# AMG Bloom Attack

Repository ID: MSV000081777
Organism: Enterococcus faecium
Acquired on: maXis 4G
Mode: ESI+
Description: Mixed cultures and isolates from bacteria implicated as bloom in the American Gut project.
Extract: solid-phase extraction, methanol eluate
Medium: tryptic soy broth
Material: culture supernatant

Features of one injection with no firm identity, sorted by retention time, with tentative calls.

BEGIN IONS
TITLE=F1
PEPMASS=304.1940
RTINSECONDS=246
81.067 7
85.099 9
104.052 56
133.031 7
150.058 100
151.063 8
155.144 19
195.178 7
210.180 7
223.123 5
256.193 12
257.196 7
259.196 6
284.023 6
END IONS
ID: Tentatively 2-(decanoylamino)-4-methylsulfanylbutanoic acid, CCCCCCCCCC(=O)NC(CCSC)C(=O)O or a related isomer (C15H29NO3S, [M+H]+). A better scan would help confirm this.
Possible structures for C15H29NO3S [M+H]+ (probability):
  2-(decanoylamino)-4-methylsulfanylbutanoic acid, CCCCCCCCCC(=O)NC(CCSC)C(=O)O, p=0.29
  other, p=0.71
Assigned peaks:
  104.052 = C4H10NS+
  133.031 = C5H9O2S+
  150.058 = C5H12NO2S+

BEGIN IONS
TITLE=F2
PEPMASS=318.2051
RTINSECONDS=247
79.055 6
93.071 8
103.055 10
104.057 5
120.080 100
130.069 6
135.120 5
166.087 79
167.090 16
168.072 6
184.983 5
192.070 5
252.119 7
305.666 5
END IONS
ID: Ion formula C19H28NO3+; adduct and structure open. A better scan would help confirm this.

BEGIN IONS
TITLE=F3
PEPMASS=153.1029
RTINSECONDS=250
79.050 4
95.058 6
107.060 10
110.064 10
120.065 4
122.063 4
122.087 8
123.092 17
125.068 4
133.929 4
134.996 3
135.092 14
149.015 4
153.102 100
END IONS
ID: Tentative composition C8H13N2O+.

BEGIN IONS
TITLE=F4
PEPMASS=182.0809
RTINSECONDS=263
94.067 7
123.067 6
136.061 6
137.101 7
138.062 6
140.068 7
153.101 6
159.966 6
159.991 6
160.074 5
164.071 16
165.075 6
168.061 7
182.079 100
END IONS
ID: No confident match or formula.

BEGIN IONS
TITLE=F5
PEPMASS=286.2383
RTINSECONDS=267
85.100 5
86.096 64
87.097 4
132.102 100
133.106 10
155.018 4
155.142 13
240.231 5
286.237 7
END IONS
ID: Tentatively 2-(decanoylamino)hexanoic acid, CCCCCCCCCC(=O)NC(CCCC)C(=O)O or a related isomer (C16H31NO3, [M+H]+).
Possible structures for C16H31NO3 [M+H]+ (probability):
  Leu-C10:0, CCCCCCCCCC(=O)NC(CC(C)C)C(=O)O, p=0.30
  2-(decanoylamino)hexanoic acid, CCCCCCCCCC(=O)NC(CCCC)C(=O)O, p=0.04
  2-(decanoylamino)-3-methylpentanoic acid, CCCCCCCCCC(=O)NC(C(=O)O)C(C)CC (in silico), p=0.03
  other, p=0.63
Assigned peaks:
  85.100 = C6H13+
  86.096 = C5H12N+
  132.102 = C6H14NO2+
  155.142 = C10H19O+
  240.231 = C15H30NO+ (CH2O2 lost)
  286.237 = C16H32NO3+ precursor

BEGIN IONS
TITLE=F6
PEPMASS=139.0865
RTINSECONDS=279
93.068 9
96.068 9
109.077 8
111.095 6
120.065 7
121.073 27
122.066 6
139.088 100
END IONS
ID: Ion formula C7H11N2O+; adduct and structure open. A better scan would help confirm this.

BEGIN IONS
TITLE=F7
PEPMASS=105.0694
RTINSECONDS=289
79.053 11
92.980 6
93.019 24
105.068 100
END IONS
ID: Ion formula C8H9+; adduct and structure open. A better scan would help confirm this.

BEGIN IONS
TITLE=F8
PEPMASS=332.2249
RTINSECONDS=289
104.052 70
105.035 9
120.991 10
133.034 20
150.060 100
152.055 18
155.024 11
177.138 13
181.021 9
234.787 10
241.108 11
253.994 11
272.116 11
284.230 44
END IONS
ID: Ion C17H34NO3S+, likely [M+H]+ of C17H33NO3S; structure open.

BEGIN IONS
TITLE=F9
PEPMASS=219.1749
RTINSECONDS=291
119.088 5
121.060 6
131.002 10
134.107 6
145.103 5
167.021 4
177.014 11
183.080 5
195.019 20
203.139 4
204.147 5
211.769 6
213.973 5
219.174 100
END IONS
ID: Tentative composition C15H23O+. A better scan would help confirm this.

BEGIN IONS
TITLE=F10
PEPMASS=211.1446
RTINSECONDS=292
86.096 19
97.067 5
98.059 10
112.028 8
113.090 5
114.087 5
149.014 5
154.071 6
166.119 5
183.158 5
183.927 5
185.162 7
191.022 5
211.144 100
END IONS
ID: Ion formula C11H19N2O2+; adduct and structure open.

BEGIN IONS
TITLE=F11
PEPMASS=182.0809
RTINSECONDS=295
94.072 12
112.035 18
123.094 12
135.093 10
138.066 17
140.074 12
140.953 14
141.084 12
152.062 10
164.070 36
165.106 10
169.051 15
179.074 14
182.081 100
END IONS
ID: Ion C9H12NO3+, likely [M+H]+ of C9H11NO3; structure open.

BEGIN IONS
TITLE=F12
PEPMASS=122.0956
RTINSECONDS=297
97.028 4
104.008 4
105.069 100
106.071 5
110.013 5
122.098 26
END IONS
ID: Precursor loses NH3 to 105.069. Small ions: 105.069 C8H9+.

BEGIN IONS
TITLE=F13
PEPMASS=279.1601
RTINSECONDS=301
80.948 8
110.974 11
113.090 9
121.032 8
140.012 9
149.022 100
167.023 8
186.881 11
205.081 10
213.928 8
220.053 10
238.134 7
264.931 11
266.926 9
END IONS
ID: Ion C16H23O4+, likely [M+H]+ of C16H22O4; structure open.
Possible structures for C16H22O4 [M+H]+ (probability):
  Dibutyl phthalate, CCCCOC(=O)c1ccccc1C(=O)OCCCC, p=0.43
  other, p=0.57
Assigned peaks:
  149.022 = C8H5O3+

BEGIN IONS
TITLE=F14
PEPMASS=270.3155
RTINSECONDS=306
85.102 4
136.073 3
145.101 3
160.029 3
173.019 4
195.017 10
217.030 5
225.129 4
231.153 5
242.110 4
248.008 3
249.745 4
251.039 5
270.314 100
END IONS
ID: Tentative composition C18H40N+.

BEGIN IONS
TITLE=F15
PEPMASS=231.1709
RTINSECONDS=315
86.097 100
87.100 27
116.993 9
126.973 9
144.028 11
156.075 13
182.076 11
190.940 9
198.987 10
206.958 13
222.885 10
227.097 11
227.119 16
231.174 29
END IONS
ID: Ion formula C11H23N2O3+; adduct and structure open. A better scan would help confirm this.

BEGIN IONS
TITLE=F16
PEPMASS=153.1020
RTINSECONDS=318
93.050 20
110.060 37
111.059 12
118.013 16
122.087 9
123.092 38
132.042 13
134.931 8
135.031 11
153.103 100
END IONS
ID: Tentative composition C8H13N2O+.

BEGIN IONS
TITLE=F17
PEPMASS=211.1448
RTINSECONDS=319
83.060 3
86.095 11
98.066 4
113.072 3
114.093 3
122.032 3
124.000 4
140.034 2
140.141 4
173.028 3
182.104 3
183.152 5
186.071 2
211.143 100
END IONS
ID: Ion formula C11H19N2O2+; adduct and structure open. A better scan would help confirm this.

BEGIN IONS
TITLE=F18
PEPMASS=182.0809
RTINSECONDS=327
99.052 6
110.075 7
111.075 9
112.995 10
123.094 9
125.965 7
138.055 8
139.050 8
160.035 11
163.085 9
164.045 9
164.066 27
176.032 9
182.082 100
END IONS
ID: Tentative composition C9H12NO3+. A better scan would help confirm this.

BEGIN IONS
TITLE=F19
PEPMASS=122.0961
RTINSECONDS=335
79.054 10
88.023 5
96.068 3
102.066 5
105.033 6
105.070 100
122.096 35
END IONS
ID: Ion formula C8H12N+; adduct and structure open. A better scan would help confirm this.
Assigned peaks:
  79.054 = C6H7+ (C2H5N lost)
  105.070 = C8H9+ (NH3 lost)
  122.096 = C8H12N+ precursor

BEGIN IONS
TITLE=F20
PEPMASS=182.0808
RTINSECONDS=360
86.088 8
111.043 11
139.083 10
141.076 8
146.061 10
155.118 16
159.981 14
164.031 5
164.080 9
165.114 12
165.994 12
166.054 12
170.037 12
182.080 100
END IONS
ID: Tentative composition C9H12NO3+. A better scan would help confirm this.

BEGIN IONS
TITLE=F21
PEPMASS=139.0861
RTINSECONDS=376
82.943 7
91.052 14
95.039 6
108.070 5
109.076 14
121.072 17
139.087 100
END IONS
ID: Tentative composition C7H11N2O+. A better scan would help confirm this.

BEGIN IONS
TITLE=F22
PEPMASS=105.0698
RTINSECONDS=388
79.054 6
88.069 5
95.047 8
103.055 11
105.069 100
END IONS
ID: Ion formula C8H9+; adduct and structure open.

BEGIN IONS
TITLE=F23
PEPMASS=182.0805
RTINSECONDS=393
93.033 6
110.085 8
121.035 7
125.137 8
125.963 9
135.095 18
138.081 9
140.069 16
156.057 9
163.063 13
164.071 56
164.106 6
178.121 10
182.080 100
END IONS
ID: Tentative composition C9H12NO3+. A better scan would help confirm this.

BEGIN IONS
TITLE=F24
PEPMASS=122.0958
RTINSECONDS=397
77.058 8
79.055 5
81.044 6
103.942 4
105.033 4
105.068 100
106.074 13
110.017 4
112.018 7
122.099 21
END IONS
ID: Ion formula C8H12N+; adduct and structure open. A better scan would help confirm this.

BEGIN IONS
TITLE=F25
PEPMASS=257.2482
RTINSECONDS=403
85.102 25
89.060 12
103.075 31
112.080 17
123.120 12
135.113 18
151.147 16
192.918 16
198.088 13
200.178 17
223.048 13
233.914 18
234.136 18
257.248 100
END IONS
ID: Tentative composition C16H33O2+. Much of the strong signal is not assigned to this ion.

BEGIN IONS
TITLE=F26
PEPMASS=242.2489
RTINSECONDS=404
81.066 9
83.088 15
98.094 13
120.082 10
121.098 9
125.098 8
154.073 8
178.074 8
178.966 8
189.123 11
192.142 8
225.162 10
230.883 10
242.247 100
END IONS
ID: Tentative composition C15H32NO+. A better scan would help confirm this.

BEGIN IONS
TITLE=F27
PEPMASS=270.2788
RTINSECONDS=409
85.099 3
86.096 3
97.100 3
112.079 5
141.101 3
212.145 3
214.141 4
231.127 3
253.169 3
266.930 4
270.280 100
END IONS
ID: Tentative composition C17H36NO+.

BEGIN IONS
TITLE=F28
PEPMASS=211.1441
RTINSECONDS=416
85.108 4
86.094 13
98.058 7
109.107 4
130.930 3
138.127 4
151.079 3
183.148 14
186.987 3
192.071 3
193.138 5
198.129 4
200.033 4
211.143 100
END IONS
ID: Ion formula C11H19N2O2+; adduct and structure open.

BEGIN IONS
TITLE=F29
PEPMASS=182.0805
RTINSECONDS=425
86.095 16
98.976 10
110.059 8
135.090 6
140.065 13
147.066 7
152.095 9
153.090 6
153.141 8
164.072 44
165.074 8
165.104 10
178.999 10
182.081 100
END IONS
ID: Ion formula C9H12NO3+; adduct and structure open. A better scan would help confirm this.
